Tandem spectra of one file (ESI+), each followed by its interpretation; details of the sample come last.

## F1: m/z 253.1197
strong (>30%): 167.047 [C5H12O4P+ (loss of C5H10O)] 98.984 [H4O4P+ (loss of C10H18O)]
medium (5-30%): 69.070 [C5H9+ (loss of C5H13O5P)] 253.120 [C10H22O5P+ (precursor)]
What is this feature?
Best ion formula, uncertain: C10H22O5P+. Class: Organic phosphoric acids and derivatives. Retention time: 198 s.
Candidates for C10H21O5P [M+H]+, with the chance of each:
CC(C)(CO)COP1(=O)OCC(C)(C)CO1 (in silico) 0.14
CCC(OP1(=O)OCC(C)(C)CO1)C(C)O 0.07
none of these 0.79

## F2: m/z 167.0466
strong (>30%): 98.984 [H4O4P+ (loss of C5H8)] 69.070 [C5H9+ (loss of H3PO4)]
medium (5-30%): 84.960 167.047 [C5H12O4P+ (precursor)] 102.970
weak (<5%): 120.981 116.995
What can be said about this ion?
The ion is C5H12O4P+. Class: Organic phosphoric acids and derivatives. This scan alone may not settle the call. Retention time: 199 s.
Candidates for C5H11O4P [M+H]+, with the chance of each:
CC1(C)COP(=O)(O)OC1 0.10
none of these 0.90

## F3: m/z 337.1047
strong (>30%): 337.105 [C18H18NaO5+ (precursor)]
medium (5-30%): 151.112 [C10H15O+ (loss of C8H3NaO4)] 319.227 203.143 71.086 [C5H11+] 99.080 [C6H11O+] 107.049 [C7H7O+] 85.103
Annotation?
Best ion formula, uncertain: C18H18NaO5+. Another ion of the same compound would help confirm this. Retention time: 218 s.

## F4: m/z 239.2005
strong (>30%): 193.159 [C13H21O+ (loss of C2H6O)] 221.154 97.065 [C6H9O+ (loss of C9H18O)] 113.060 [C6H9O2+ (loss of C9H18)] 95.086 [C7H11+ (loss of C8H16O2)]
medium (5-30%): 155.107 [C9H15O2+ (loss of C6H12)] 125.060 [C7H9O2+ (loss of C8H18)] 119.086 [C9H11+ (loss of C6H16O2)] 137.096 [C9H13O+ (loss of C6H14O)] 71.086 [C5H11+ (loss of C10H16O2)] 109.102 [C8H13+ (loss of C7H14O2)] 177.127 [C12H17O+ (loss of C3H10O)] 127.112 [C8H15O+ (loss of C7H12O)] 99.081 [C6H11O+ (loss of C9H16O)] 161.132 [C12H17+ (loss of C3H10O2)] 175.149 [C13H19+ (loss of C2H8O2)] 67.055 [C5H7+ (loss of C10H20O2)] 123.080 [C8H11O+ (loss of C7H16O)]
Annotation?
Best ion formula, uncertain: C15H27O2+. Retention time: 220 s.

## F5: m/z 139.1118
strong (>30%): 139.112 [C9H15O+ (precursor)] 56.965 69.070 [C5H9+ (loss of C4H6O)] 93.070 [C7H9+ (loss of C2H6O)] 95.086 [C7H11+ (loss of C2H4O)] 81.070 [C6H9+ (loss of C3H6O)] 121.101 [C9H13+ (loss of H2O)]
medium (5-30%): 97.065 [C6H9O+ (loss of C3H6)] 55.055 [C4H7+ (loss of C5H8O)] 79.054 [C6H7+ (loss of C3H8O)] 67.055 [C5H7+ (loss of C4H8O)] 113.964 83.049 [C5H7O+ (loss of C4H8)] 97.101 [C7H13+ (loss of C2H2O)] 72.937 90.948 131.974
weak (<5%): 111.117 [C8H15+ (loss of CO)]
What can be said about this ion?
The ion is C9H15O+. Retention time: 223 s.
Candidates, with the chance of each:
Trans,cis-2,6-Nonadienal, CCC=CCCC=CC=O as [M+H]+ 0.10
4-Hydroxynonenal, CCCCCC(O)C=CC=O as [M+H-H2O]+ 0.05
2-prop-2-enylcyclohexan-1-one, C=CCC1CCCCC1=O as [M+H]+ 0.03
none of these 0.82

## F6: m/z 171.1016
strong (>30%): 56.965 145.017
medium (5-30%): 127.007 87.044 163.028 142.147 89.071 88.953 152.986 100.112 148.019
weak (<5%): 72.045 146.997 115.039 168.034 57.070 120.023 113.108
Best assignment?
Best ion formula, uncertain: C9H15O3+. This spectrum alone may not be enough to confirm it. Much of the strong signal is not assigned to this ion. Retention time: 237 s.

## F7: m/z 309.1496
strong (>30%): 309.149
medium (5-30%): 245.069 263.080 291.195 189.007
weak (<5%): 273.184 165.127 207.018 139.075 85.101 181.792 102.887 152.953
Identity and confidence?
Fragments with one fitting formula: 165.127 C11H17O+, 85.101 C6H13+. Formula: undetermined. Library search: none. Retention time: 238 s.

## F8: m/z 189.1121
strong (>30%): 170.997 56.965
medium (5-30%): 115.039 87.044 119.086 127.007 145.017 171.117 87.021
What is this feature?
Best ion formula, uncertain: C9H17O4+. Retention time: 239 s.

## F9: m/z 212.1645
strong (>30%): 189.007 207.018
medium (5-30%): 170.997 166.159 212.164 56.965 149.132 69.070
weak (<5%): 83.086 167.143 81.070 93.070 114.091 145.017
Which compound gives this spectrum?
Best ion formula, uncertain: C12H22NO2+. Much of the strong signal is not assigned to this ion. Retention time: 240 s.

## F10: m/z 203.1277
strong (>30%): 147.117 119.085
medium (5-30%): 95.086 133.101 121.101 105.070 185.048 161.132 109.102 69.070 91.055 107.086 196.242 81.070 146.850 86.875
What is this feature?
Likely formula C10H18O4 ([M+H]+, ion C10H19O4+). Retention time: 249 s.

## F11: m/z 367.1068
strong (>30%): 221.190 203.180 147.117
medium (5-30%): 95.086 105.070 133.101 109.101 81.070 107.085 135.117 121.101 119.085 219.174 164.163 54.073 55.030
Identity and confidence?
Fragments with one fitting formula: 147.117 C11H15+, 135.117 C10H15+, 133.101 C10H13+, 121.101 C9H13+, 119.085 C9H11+, 109.101 C8H13+, 107.085 C8H11+, 105.070 C8H9+, 95.086 C7H11+, 81.070 C6H9+. Formula: undetermined. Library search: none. Retention time: 252 s.

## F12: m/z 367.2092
strong (>30%): 367.209 [C18H32NaO6+ (precursor)]
medium (5-30%): 221.190 [C15H25O+ (loss of C3H7NaO5)] 203.179 [C15H23+ (loss of C3H9NaO6)] 119.085 [C9H11+] 95.086 [C7H11+] 135.117 [C10H15+]
weak (<5%): 81.070 [C6H9+] 133.102 [C10H13+] 123.117 [C9H15+] 147.117 [C11H15+] 323.711 113.978 70.019
Annotation?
Likely formula C18H32O6 ([M+Na]+, ion C18H32NaO6+). This scan alone may not settle the call. Retention time: 253 s.

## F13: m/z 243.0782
strong (>30%): 175.015 [C6H8O4P+ (loss of C5H8)]
medium (5-30%): 69.070 [C5H9+ (loss of C6H7O4P)] 243.078 [C11H16O4P+ (precursor)] 187.015 [C7H8O4P+ (loss of C4H8)] 201.031 [C8H10O4P+ (loss of C3H6)]
weak (<5%): 95.049
What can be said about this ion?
Likely formula C11H15O4P ([M+H]+, ion C11H16O4P+). Class: Organic phosphoric acids and derivatives. Retention time: 254 s.
Candidates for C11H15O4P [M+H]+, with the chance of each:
CC1(C)COP(=O)(Oc2ccccc2)OC1 0.49
CC1(C)CCOP(=O)(Oc2ccccc2)O1 0.08
CC1CC(C)OP(=O)(Oc2ccccc2)O1 0.03
none of these 0.40

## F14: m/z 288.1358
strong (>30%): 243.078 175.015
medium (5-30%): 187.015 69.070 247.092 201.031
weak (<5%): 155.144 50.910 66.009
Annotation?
Neutral losses: C2H7N to 243.078. Fragments with one fitting formula: 69.070 C5H9+. Formula candidates: C13H23NO4P+ (score 0.13, explains 78%). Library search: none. Retention time: 258 s.

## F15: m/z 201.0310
strong (>30%): 201.031 [C10H10KO2+ (precursor)] 103.054 [C8H7+ (loss of C2H3KO2)]
medium (5-30%): 121.065 [C8H9O+ (loss of C2HKO)] 183.020 [C10H8KO+ (loss of H2O)] 98.984 [C2H4KO2+ (loss of C8H6)]
weak (<5%): 95.049 [C6H7O+ (loss of C4H3KO)] 131.086 145.101 159.118 77.039 76.036 116.010
What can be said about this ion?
Best ion formula, uncertain: C10H10KO2+. Another ion of the same compound would help confirm this. Retention time: 259 s.

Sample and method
Source given for the study: environmental samples
Mass spectrometer: Q Exactive
Method: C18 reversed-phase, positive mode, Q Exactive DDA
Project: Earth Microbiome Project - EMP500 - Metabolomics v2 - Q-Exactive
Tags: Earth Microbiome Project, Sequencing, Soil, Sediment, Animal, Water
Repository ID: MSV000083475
